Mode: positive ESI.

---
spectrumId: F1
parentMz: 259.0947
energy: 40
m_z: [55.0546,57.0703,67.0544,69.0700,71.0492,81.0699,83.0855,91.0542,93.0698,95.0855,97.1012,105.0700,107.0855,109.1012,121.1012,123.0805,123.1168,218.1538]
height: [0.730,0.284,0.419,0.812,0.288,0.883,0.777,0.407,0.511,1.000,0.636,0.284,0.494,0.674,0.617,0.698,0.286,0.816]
Fragments with one fitting formula: 123.1168 C9H15+, 121.1012 C9H13+, 109.1012 C8H13+, 107.0855 C8H11+, 105.0700 C8H9+, 97.1012 C7H13+, 95.0855 C7H11+, 93.0698 C7H9+, 91.0542 C7H7+, 83.0855 C6H11+, 81.0699 C6H9+, 69.0700 C5H9+, 67.0544 C5H7+, 57.0703 C4H9+, 55.0546 C4H7+. The spectrum may be mixed. RT = 200 s

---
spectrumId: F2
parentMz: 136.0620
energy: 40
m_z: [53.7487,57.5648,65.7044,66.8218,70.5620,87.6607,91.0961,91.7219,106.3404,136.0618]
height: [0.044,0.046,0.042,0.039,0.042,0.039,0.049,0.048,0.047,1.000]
Composition C5H6N5+; not identified further. A better scan would help confirm this. RT = 239 s

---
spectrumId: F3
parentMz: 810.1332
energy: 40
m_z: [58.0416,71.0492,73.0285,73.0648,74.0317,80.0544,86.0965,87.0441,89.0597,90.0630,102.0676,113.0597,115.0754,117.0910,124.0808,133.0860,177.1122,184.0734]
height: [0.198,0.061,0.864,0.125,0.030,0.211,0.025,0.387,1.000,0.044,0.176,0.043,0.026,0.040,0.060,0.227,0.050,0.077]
Fragments with one fitting formula: 89.0597 C4H9O2+, 87.0441 C4H7O2+, 73.0285 C3H5O2+, 71.0492 C4H7O+. RT = 232 s

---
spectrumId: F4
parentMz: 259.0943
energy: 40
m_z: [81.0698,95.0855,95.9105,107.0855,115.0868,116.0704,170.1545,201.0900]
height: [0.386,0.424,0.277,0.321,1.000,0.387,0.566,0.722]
Ion formula probably C13H16NaO4+. This spectrum alone may not be enough to confirm it. The spectrum may be mixed. RT = 224 s

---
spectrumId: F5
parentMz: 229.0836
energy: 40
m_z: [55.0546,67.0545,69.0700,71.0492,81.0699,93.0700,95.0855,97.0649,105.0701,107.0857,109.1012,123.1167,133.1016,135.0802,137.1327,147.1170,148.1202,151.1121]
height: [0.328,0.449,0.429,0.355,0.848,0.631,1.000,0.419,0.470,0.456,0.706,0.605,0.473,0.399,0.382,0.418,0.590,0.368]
Ion formula probably C12H14NaO3+. The spectrum may be mixed. RT = 207 s.
Annotated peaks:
  m/z 55.0546 C4H7+
  m/z 67.0545 C5H7+
  m/z 69.0700 C5H9+
  m/z 71.0492 C4H7O+
  m/z 81.0699 C6H9+
  m/z 93.0700 C7H9+
  m/z 95.0855 C7H11+
  m/z 97.0649 C6H9O+
  m/z 105.0701 C8H9+
  m/z 107.0857 C8H11+
  m/z 109.1012 C8H13+
  m/z 133.1016 C10H13+
  m/z 135.0802 C9H11O+

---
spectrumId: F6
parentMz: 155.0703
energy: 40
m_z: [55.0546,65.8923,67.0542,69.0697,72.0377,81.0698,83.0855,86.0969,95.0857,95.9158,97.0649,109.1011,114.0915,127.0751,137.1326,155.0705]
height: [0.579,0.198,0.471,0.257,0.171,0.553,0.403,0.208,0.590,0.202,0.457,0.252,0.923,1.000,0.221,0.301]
Neutral losses: CO to 127.0751, C2H2O3 to 81.0698. Fragments with one fitting formula: 95.0857 C7H11+, 83.0855 C6H11+, 81.0698 C6H9+, 69.0697 C5H9+, 67.0542 C5H7+, 55.0546 C4H7+. The spectrum may be mixed. RT = 229 s

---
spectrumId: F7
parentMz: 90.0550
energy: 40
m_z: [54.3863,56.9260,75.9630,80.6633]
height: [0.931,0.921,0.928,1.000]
Composition C3H8NO2+; not identified further. A better scan would help confirm this. Much of the strong signal is not assigned to this ion. The spectrum may be mixed. RT = 222 s

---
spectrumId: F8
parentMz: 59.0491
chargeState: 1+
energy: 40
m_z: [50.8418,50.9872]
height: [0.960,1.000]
Ion formula probably C3H7O+. Possibly formed in the source. Much of the strong signal is not assigned to this ion. RT = 217 s

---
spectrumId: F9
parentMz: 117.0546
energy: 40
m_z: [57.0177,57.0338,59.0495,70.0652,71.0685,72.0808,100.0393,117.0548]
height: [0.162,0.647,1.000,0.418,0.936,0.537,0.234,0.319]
Neutral losses: C2H4O2 to 57.0338. Fragments with one fitting formula: 59.0495 C3H7O+, 57.0338 C3H5O+. The spectrum may be mixed. RT = 204 s

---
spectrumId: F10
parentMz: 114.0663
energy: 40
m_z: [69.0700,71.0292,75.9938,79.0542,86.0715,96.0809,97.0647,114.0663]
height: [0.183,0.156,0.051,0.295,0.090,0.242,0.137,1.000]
Likely formula C4H7N3O ([M+H]+, ion C4H8N3O+). The spectrum may be mixed. RT = 237 s

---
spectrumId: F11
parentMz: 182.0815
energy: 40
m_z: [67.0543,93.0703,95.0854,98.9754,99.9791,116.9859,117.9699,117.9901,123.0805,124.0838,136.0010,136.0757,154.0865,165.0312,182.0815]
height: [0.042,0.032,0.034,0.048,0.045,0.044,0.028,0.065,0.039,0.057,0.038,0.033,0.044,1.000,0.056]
Ion formula probably C9H12NO3+. A better scan would help confirm this. Much of the strong signal is not assigned to this ion. The spectrum may be mixed. RT = 206 s

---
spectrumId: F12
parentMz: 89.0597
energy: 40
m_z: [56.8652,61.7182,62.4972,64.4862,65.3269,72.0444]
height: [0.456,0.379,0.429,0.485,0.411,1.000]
Ion formula probably C4H9O2+. A better scan would help confirm this. Much of the strong signal is not assigned to this ion. RT = 204 s

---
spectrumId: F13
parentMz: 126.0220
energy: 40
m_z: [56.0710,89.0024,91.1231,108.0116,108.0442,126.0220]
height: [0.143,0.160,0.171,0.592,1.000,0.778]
Composition C2H8NO3S+; not identified further. RT = 230 s

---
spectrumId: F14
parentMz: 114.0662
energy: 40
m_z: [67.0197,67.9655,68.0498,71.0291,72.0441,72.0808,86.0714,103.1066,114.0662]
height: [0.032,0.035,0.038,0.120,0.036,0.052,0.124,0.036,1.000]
Composition C4H8N3O+; not identified further. A better scan would help confirm this. RT = 202 s

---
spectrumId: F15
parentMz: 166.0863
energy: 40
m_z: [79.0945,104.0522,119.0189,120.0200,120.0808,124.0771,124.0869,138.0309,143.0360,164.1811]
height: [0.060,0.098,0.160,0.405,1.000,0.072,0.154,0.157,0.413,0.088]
Tentatively Phenylalanine, NC(Cc1ccccc1)C(=O)O (C9H11NO2, [M+H]+). The spectrum may be mixed. RT = 207 s.
Annotated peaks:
  m/z 120.0200 C7H4O2+•
  m/z 120.0808 C8H10N+
Ranked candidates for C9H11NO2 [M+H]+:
  Phenylalanine, NC(Cc1ccccc1)C(=O)O 0.51
  phenyl-Alanine, CC(Nc1ccccc1)C(=O)O 0.04
  none of these 0.45

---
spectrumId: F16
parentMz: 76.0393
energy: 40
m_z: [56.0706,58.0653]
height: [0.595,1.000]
Composition C2H6NO2+; not identified further. A better scan would help confirm this. Much of the strong signal is not assigned to this ion. RT = 205 s

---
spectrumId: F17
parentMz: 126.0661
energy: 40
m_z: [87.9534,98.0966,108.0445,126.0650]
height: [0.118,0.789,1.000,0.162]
Ion formula probably C5H8N3O+. Much of the strong signal is not assigned to this ion. The spectrum may be mixed. RT = 214 s

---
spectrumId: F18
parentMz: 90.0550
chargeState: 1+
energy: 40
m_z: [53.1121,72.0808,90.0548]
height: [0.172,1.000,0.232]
Composition C3H8NO2+; not identified further. A better scan would help confirm this. Much of the strong signal is not assigned to this ion. RT = 233 s

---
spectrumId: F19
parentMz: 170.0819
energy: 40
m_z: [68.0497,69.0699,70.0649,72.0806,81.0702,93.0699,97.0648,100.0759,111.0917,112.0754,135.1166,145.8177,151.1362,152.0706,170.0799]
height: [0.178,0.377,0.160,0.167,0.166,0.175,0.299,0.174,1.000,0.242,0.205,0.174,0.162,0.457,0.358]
Ion formula probably C8H12NO3+. RT = 215 s.
Annotated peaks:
  m/z 68.0497 C4H6N+
  m/z 69.0699 C5H9+
  m/z 70.0649 C4H8N+
  m/z 72.0806 C4H10N+
  m/z 81.0702 C6H9+
  m/z 93.0699 C7H9+
  m/z 97.0648 C6H9O+
  m/z 100.0759 C5H10NO+
  m/z 112.0754 C6H10NO+
  m/z 152.0706 C8H10NO2+
  m/z 170.0799 C8H12NO3+ (precursor)

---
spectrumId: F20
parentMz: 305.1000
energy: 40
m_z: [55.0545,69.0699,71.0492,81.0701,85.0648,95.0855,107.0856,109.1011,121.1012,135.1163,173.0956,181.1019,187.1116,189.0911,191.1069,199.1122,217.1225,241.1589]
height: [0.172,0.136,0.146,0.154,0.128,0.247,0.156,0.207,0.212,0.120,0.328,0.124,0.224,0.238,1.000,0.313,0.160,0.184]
Ion formula probably C14H18NaO6+. The spectrum may be mixed. RT = 215 s.
Annotated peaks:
  m/z 55.0545 C4H7+
  m/z 69.0699 C5H9+
  m/z 71.0492 C4H7O+
  m/z 81.0701 C6H9+
  m/z 85.0648 C5H9O+
  m/z 95.0855 C7H11+
  m/z 107.0856 C8H11+
  m/z 109.1011 C8H13+
  m/z 121.1012 C9H13+
  m/z 135.1163 C10H15+
  m/z 173.0956 C12H13O+
  m/z 187.1116 C13H15O+
  m/z 189.0911 C12H13O2+
  m/z 191.1069 C12H15O2+
Ranked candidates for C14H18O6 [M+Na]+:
  diethyl 2,5-dioxobicyclo[2.2.2]octane-1,4-dicarboxylate, CCOC(=O)C12CCC(C(=O)OCC)(CC1=O)C(=O)C2 0.17
  none of these 0.83

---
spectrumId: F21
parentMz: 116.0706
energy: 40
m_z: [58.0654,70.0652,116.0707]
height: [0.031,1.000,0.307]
Likely Proline, O=C(O)C1CCCN1 or a close isomer (C5H9NO2, [M+H]+). RT = 212 s.
Annotated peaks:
  m/z 70.0652 C4H8N+
  m/z 116.0707 C5H10NO2+ (precursor)
Ranked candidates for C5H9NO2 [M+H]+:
  Proline, O=C(O)C1CCCN1 0.49
  none of these 0.51

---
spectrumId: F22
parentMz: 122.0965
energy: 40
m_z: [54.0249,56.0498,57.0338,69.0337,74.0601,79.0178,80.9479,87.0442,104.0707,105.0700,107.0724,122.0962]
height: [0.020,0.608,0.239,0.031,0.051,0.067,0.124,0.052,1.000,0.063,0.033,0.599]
Composition C8H12N+; not identified further. The spectrum may be mixed. RT = 205 s

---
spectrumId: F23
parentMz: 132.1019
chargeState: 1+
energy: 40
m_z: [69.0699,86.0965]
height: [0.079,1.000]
[M+H]+ of C6H13NO2; a weak lead is Isoleucine, CCC(C)C(N)C(=O)O or something close to it. Likely class: Carboxylic acids and derivatives. RT = 209 s.
Annotated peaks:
  m/z 69.0699 C5H9+
  m/z 86.0965 C5H12N+
Ranked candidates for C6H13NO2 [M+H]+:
  Isoleucine, CCC(C)C(N)C(=O)O 0.32
  Leucine, CC(C)CC(N)C(=O)O 0.09
  Norleucine, CCCCC(N)C(=O)O 0.03
  none of these 0.56

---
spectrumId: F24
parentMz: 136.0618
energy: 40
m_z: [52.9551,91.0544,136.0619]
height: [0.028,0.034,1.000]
Ion formula probably C5H6N5+. A better scan would help confirm this. RT = 202 s

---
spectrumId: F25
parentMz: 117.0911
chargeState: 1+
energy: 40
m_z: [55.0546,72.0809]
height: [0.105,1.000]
Ion formula probably C6H13O2+. Much of the strong signal is not assigned to this ion. RT = 224 s

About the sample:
Sample origin: Mus musculus
Instrument: Thermo Q Exactive Plus Orbitrap
Treatment: untreated
Genotype: wild type
Material: bone marrow-derived macrophages
This injection: chromatography: HILIC; XBridge Amide (100 x 4.6mm, 3.5um)
Title: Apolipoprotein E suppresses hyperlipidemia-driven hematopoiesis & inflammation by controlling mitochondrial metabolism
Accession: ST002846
